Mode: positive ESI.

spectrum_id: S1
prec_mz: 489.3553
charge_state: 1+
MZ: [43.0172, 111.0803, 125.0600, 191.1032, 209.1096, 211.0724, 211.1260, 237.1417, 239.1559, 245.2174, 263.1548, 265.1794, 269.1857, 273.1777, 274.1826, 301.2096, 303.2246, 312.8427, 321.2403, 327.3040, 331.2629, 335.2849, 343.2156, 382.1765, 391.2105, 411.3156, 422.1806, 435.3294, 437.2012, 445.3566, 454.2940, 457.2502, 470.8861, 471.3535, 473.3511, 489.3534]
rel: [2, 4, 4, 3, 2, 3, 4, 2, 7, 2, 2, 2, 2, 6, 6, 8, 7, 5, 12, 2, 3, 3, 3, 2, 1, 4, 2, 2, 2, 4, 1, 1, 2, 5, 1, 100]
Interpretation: Losses from the precursor: C6H10O5 to 327.3040. Small ions: 43.0172 C2H3O+. No confident formula. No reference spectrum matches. RT 42.9 min.

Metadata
Organism or sample type: Homo sapiens
Acquired on: 6545 Q-TOF LC/MS
Study: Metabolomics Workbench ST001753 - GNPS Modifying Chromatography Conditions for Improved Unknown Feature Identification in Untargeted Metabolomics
